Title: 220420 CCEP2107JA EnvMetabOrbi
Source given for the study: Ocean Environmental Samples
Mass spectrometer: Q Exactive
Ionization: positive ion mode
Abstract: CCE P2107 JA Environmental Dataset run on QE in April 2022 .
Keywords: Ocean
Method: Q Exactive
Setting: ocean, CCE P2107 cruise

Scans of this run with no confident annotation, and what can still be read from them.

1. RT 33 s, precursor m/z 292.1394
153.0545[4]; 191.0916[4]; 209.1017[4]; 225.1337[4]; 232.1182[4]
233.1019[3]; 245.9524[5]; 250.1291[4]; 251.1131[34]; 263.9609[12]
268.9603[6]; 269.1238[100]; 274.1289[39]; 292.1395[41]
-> Best ion formula, uncertain: C12H22NO7+. Another ion of the same compound would help confirm this.

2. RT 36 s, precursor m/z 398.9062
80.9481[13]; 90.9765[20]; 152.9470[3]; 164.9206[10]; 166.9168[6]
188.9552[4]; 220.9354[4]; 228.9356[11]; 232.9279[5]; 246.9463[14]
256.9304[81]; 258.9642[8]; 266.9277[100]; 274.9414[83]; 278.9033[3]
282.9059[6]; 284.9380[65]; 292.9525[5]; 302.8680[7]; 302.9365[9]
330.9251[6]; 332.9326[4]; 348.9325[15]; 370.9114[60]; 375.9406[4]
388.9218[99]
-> Likely inorganic or metal-containing ion. Confidence 0.80.

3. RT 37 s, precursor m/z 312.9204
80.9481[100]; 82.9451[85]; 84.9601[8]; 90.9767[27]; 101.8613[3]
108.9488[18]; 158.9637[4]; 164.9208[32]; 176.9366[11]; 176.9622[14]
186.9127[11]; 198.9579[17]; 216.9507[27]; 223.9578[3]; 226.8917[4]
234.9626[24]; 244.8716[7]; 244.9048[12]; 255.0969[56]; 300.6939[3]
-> Likely inorganic or metal-containing ion. Confidence 0.80.

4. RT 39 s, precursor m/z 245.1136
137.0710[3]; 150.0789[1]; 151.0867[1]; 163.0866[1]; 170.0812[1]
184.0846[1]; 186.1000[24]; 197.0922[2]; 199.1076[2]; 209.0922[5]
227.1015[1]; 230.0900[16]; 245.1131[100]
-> [M+H]+ of C10H16N2O5, probably Palythine, COC1=C(NCC(=O)O)CC(O)(CO)CC1=N. Likely class: Carboxylic acids and derivatives. Confidence 0.79.
Peak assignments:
- 137.0710 = C7H9N2O+
- 151.0867 = C8H11N2O+ (loss of C2H6O4)
- 197.0922 = C9H13N2O3+ (loss of CH4O2)
- 199.1076 = C9H15N2O3+ (loss of CH2O2)
- 209.0922 = C10H13N2O3+ (loss of 2 H2O)
- 230.0900 = C9H14N2O5+•
- 245.1131 = C10H17N2O5+ (precursor)
Structure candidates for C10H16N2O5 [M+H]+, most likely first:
- 79% Palythine, COC1=C(NCC(=O)O)CC(O)(CO)CC1=N
- 21% other

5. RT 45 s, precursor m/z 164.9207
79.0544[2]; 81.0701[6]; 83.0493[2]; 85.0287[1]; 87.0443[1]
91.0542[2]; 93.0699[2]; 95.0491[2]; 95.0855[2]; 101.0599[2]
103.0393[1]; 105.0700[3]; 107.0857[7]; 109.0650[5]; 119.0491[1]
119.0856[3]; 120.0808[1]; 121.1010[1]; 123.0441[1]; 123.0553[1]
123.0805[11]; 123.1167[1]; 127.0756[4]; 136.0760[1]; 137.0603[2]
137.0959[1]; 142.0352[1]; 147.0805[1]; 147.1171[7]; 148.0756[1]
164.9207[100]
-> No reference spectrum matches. No formula scored well.

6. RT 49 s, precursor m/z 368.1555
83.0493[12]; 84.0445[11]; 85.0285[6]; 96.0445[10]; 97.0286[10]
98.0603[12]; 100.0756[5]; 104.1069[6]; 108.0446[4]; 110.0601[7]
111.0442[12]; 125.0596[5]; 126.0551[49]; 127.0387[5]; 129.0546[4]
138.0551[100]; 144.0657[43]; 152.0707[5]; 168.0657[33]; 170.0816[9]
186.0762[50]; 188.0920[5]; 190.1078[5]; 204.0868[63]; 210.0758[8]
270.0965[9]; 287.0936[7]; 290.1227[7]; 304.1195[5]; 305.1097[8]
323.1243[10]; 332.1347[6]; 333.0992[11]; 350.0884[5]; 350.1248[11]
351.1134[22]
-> [M+H]+ of C14H25NO10; a weak lead is CC(=O)NC1C(OC2OC(C)C(O)C(O)C2O)OC(CO)C(O)C1O or something close to it. Confidence 0.50.
Peak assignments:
- 83.0493 = C5H7O+
- 84.0445 = C4H6NO+
- 85.0285 = C4H5O2+
- 96.0445 = C5H6NO+
- 97.0286 = C5H5O2+
- 98.0603 = C5H8NO+
- 100.0756 = C5H10NO+
- 104.1069 = C5H14NO+
- 108.0446 = C6H6NO+
- 110.0601 = C6H8NO+
- 111.0442 = C6H7O2+
- 125.0596 = C7H9O2+
- 126.0551 = C6H8NO2+
- 127.0387 = C6H7O3+
- 129.0546 = C6H9O3+
- 138.0551 = C7H8NO2+
- 144.0657 = C6H10NO3+
- 152.0707 = C8H10NO2+
- 168.0657 = C8H10NO3+
- 170.0816 = C8H12NO3+
- 186.0762 = C8H12NO4+
- 188.0920 = C8H14NO4+
- 190.1078 = C8H16NO4+
- 204.0868 = C8H14NO5+
- 332.1347 = C14H22NO8+ (loss of 2 H2O)

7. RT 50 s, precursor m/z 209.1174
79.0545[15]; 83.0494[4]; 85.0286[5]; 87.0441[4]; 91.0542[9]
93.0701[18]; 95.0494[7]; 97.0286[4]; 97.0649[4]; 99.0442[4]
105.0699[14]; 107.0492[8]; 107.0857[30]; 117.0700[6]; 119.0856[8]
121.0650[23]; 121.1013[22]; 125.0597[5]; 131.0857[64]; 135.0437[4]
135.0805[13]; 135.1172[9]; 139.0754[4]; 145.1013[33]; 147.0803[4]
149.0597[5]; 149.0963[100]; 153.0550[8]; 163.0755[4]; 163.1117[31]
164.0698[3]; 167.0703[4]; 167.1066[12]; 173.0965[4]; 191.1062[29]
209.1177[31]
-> [M+H-H2O]+ of C12H18O4; a weak lead is 12-hydroxyjasmonic acid, O=C(O)CC1CCC(=O)C1CC=CCCO or something close to it. Confidence 0.64.
Peak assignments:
- 79.0545 = C6H7+
- 83.0494 = C5H7O+
- 85.0286 = C4H5O2+
- 87.0441 = C4H7O2+
- 91.0542 = C7H7+
- 93.0701 = C7H9+
- 95.0494 = C6H7O+
- 99.0442 = C5H7O2+
- 105.0699 = C8H9+
- 107.0492 = C7H7O+
- 107.0857 = C8H11+
- 117.0700 = C9H9+ (loss of C3H8O3)
- 119.0856 = C9H11+ (loss of C3H6O3)
- 121.0650 = C8H9O+ (loss of C4H8O2)
- 121.1013 = C9H13+ (loss of C3H4O3)
- 125.0597 = C7H9O2+ (loss of C5H8O)
- 131.0857 = C10H11+ (loss of C2H6O3)
- 135.0805 = C9H11O+ (loss of C3H6O2)
- 135.1172 = C10H15+ (loss of C2H2O3)
- 149.0597 = C9H9O2+ (loss of C3H8O)
- 149.0963 = C10H13O+ (loss of C2H4O2)
- 153.0550 = C8H9O3+ (loss of C4H8)
- 163.0755 = C10H11O2+ (loss of C2H6O)
- 163.1117 = C11H15O+ (loss of CH2O2)
- 167.1066 = C10H15O2+ (loss of C2H2O)
- 191.1062 = C12H15O2+ (loss of H2O)
- 209.1177 = C12H17O3+ (precursor)
Structure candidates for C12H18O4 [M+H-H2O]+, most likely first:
- 11% 12-hydroxyjasmonic acid, O=C(O)CC1CCC(=O)C1CC=CCCO
- 6% 4'-hydroxyjasmonic acid, CC(O)C=CCC1C(=O)CCC1CC(=O)O
- 83% other

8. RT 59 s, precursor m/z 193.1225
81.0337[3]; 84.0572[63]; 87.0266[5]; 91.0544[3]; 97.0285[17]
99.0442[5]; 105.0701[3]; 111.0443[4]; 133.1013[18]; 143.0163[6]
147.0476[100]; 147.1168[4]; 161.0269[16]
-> Ion formula C12H17O2+; adduct and structure open. May be an in-source fragment.

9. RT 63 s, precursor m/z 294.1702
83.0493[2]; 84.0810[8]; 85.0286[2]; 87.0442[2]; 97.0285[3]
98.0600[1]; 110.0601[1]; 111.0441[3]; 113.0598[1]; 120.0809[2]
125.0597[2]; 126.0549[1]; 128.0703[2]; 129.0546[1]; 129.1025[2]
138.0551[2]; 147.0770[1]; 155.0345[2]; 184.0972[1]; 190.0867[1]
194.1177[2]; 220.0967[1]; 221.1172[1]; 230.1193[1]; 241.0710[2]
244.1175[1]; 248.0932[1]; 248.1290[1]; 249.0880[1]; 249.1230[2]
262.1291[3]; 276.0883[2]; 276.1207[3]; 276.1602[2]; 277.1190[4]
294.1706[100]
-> Best ion formula, uncertain: C16H24NO4+. Confidence 0.80.
Peak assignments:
- 83.0493 = C5H7O+
- 84.0810 = C5H10N+
- 85.0286 = C4H5O2+
- 87.0442 = C4H7O2+
- 97.0285 = C5H5O2+
- 98.0600 = C5H8NO+
- 110.0601 = C6H8NO+
- 111.0441 = C6H7O2+
- 113.0598 = C6H9O2+
- 120.0809 = C8H10N+
- 125.0597 = C7H9O2+
- 126.0549 = C6H8NO2+
- 128.0703 = C6H10NO2+
- 129.0546 = C6H9O3+
- 138.0551 = C7H8NO2+
- 155.0345 = C7H7O4+
- 184.0972 = C9H14NO3+
- 190.0867 = C11H12NO2+
- 194.1177 = C11H16NO2+
- 220.0967 = C12H14NO3+ (loss of C4H10O)
- 221.1172 = C13H17O3+ (loss of C3H7NO)
- 248.1290 = C14H18NO3+ (loss of C2H6O)
- 276.1602 = C16H22NO3+ (loss of H2O)
- 294.1706 = C16H24NO4+ (precursor)

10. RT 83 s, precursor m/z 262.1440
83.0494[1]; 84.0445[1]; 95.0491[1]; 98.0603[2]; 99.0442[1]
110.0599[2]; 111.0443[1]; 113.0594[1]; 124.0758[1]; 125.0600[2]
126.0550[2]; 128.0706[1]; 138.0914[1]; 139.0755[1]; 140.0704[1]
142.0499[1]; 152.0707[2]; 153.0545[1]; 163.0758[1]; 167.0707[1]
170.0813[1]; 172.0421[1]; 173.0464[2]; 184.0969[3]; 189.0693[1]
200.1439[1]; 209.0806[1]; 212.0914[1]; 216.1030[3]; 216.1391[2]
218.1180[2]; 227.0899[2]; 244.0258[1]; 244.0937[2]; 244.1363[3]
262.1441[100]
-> Ion C15H20NO3+, likely [M+H]+ of C15H19NO3; structure open. Confidence 0.71.
Peak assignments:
- 83.0494 = C5H7O+
- 84.0445 = C4H6NO+
- 95.0491 = C6H7O+
- 98.0603 = C5H8NO+
- 99.0442 = C5H7O2+
- 110.0599 = C6H8NO+
- 111.0443 = C6H7O2+
- 113.0594 = C6H9O2+
- 124.0758 = C7H10NO+
- 125.0600 = C7H9O2+
- 126.0550 = C6H8NO2+
- 128.0706 = C6H10NO2+
- 138.0914 = C8H12NO+
- 139.0755 = C8H11O2+
- 140.0704 = C7H10NO2+
- 142.0499 = C6H8NO3+
- 152.0707 = C8H10NO2+
- 153.0545 = C8H9O3+
- 163.0758 = C10H11O2+ (loss of C5H9NO)
- 167.0707 = C9H11O3+ (loss of C6H9N)
- 170.0813 = C8H12NO3+ (loss of C7H8)
- 173.0464 = C10H7NO2+•
- 184.0969 = C9H14NO3+ (loss of C6H6)
- 200.1439 = C14H18N+ (loss of CH2O3)
- 216.1030 = C13H14NO2+ (loss of C2H6O)
- 216.1391 = C14H18NO+ (loss of CH2O2)
- 218.1180 = C13H16NO2+ (loss of C2H4O)
- 262.1441 = C15H20NO3+ (precursor)

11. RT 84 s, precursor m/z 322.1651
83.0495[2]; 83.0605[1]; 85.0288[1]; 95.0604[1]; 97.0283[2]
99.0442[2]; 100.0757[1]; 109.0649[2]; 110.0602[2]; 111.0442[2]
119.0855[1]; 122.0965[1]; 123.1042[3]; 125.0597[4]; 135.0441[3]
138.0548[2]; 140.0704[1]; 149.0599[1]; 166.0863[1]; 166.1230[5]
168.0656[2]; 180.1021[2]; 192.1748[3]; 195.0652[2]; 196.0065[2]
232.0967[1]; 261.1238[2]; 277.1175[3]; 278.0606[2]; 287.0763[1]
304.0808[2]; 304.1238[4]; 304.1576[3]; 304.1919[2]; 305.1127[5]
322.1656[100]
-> Best ion formula, uncertain: C17H24NO5+. Confidence 0.57.
Peak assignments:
- 83.0495 = C5H7O+
- 85.0288 = C4H5O2+
- 97.0283 = C5H5O2+
- 99.0442 = C5H7O2+
- 100.0757 = C5H10NO+
- 109.0649 = C7H9O+
- 110.0602 = C6H8NO+
- 111.0442 = C6H7O2+
- 119.0855 = C9H11+
- 122.0965 = C8H12N+
- 125.0597 = C7H9O2+
- 135.0441 = C8H7O2+
- 138.0548 = C7H8NO2+
- 140.0704 = C7H10NO2+
- 149.0599 = C9H9O2+
- 166.0863 = C9H12NO2+
- 166.1230 = C10H16NO+
- 168.0656 = C8H10NO3+
- 180.1021 = C10H14NO2+
- 192.1748 = C13H22N+
- 195.0652 = C10H11O4+
- 232.0967 = C13H14NO3+ (loss of C4H10O2)
- 322.1656 = C17H24NO5+ (precursor)

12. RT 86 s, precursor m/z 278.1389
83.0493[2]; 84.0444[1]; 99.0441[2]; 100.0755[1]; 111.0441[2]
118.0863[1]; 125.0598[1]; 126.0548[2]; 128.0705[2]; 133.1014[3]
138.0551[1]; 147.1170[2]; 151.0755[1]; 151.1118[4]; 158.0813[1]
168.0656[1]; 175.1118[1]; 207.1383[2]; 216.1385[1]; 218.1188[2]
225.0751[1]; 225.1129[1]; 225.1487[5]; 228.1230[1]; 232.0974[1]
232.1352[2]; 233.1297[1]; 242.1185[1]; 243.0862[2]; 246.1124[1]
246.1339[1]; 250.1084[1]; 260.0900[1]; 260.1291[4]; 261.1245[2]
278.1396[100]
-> Ion formula C15H20NO4+; adduct and structure open. Confidence 1.00.
Peak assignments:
- 83.0493 = C5H7O+
- 84.0444 = C4H6NO+
- 99.0441 = C5H7O2+
- 100.0755 = C5H10NO+
- 111.0441 = C6H7O2+
- 118.0863 = C5H12NO2+
- 125.0598 = C7H9O2+
- 126.0548 = C6H8NO2+
- 128.0705 = C6H10NO2+
- 138.0551 = C7H8NO2+
- 147.1170 = C11H15+
- 151.0755 = C9H11O2+
- 151.1118 = C10H15O+
- 158.0813 = C7H12NO3+
- 168.0656 = C8H10NO3+
- 175.1118 = C12H15O+
- 207.1383 = C13H19O2+ (loss of C2HNO2)
- 216.1385 = C14H18NO+ (loss of CH2O3)
- 218.1188 = C13H16NO2+ (loss of C2H4O2)
- 225.1129 = C12H17O4+ (loss of C3H3N)
- 228.1230 = C11H18NO4+ (loss of C4H2)
- 232.0974 = C13H14NO3+ (loss of C2H6O)
- 242.1185 = C15H16NO2+ (loss of 2 H2O)
- 246.1124 = C14H16NO3+ (loss of CH4O)
- 250.1084 = C13H16NO4+ (loss of C2H4)
- 260.1291 = C15H18NO3+ (loss of H2O)
- 278.1396 = C15H20NO4+ (precursor)

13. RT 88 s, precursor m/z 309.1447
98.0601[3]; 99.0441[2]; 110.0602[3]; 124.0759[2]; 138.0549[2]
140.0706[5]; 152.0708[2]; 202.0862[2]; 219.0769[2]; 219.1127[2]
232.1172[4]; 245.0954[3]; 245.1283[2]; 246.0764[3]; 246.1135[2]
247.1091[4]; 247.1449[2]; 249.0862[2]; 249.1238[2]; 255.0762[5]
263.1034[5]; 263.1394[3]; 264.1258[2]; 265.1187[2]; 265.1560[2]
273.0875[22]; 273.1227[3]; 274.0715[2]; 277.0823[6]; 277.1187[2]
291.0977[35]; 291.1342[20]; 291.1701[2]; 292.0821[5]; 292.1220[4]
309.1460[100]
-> Ion formula C15H21N2O5+; adduct and structure open. A better scan would help confirm this.

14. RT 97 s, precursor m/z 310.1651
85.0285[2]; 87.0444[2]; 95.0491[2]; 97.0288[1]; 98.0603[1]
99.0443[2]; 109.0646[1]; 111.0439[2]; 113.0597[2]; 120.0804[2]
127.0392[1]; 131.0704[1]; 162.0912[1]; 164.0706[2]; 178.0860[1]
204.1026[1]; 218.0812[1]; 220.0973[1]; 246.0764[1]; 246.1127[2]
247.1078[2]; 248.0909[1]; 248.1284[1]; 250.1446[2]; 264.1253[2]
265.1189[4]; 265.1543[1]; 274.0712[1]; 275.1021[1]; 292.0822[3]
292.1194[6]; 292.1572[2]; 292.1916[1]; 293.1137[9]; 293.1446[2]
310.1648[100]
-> Ion formula C16H24NO5+; adduct and structure open. Another ion of the same compound would help confirm this.

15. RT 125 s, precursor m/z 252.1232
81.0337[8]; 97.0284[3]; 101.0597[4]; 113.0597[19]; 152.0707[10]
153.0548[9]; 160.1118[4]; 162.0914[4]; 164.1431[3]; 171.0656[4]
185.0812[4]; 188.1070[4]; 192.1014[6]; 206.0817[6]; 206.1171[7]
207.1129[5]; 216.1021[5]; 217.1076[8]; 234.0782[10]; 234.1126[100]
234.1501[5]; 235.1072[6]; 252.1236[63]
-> Ion C13H18NO4+, likely [M+H]+ of C13H17NO4; structure open. A better scan would help confirm this. Confidence 0.91.
Peak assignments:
- 81.0337 = C5H5O+
- 113.0597 = C6H9O2+
- 152.0707 = C8H10NO2+
- 153.0548 = C8H9O3+ (loss of C5H9NO)
- 188.1070 = C12H14NO+ (loss of CH2O2 + H2O)
- 192.1014 = C11H14NO2+ (loss of C2H4O2)
- 206.0817 = C11H12NO3+ (loss of C2H6O)
- 206.1171 = C12H16NO2+ (loss of CH2O2)
- 216.1021 = C13H14NO2+ (loss of 2 H2O)
- 234.1126 = C13H16NO3+ (loss of H2O)
- 252.1236 = C13H18NO4+ (precursor)

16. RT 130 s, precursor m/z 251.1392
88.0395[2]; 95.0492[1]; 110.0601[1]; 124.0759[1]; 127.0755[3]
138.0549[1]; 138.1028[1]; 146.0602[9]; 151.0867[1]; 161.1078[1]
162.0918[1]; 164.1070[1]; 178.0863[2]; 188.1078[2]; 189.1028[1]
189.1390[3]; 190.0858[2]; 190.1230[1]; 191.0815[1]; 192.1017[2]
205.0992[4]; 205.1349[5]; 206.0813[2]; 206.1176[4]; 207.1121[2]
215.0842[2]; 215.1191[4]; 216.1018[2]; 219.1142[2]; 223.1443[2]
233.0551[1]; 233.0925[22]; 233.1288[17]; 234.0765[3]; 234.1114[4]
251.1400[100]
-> Ion C13H19N2O3+, likely [M+H]+ of C13H18N2O3; structure open. Confidence 0.80.
Peak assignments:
- 88.0395 = C3H6NO2+
- 95.0492 = C6H7O+
- 110.0601 = C6H8NO+
- 124.0759 = C7H10NO+
- 127.0755 = C7H11O2+
- 138.0549 = C7H8NO2+
- 146.0602 = C9H8NO+
- 151.0867 = C8H11N2O+
- 161.1078 = C10H13N2+ (loss of C3H6O3)
- 162.0918 = C10H12NO+ (loss of C3H7NO2)
- 164.1070 = C10H14NO+ (loss of C3H5NO2)
- 178.0863 = C10H12NO2+ (loss of C3H7NO)
- 188.1078 = C12H14NO+ (loss of CH5NO2)
- 189.1028 = C11H13N2O+ (loss of C2H6O2)
- 189.1390 = C12H17N2+ (loss of CH2O3)
- 190.0858 = C11H12NO2+ (loss of C2H7NO)
- 190.1230 = C12H16NO+ (loss of CH3NO2)
- 191.0815 = C10H11N2O2+ (loss of C3H8O)
- 192.1017 = C11H14NO2+ (loss of C2H5NO)
- 206.0813 = C11H12NO3+ (loss of C2H7N)
- 206.1176 = C12H16NO2+ (loss of CH3NO)
- 207.1121 = C11H15N2O2+ (loss of C2H4O)
- 215.1191 = C13H15N2O+ (loss of 2 H2O)
- 216.1018 = C13H14NO2+ (loss of H2O + NH3)
- 223.1443 = C12H19N2O2+ (loss of CO)
- 233.1288 = C13H17N2O2+ (loss of H2O)
- 251.1400 = C13H19N2O3+ (precursor)
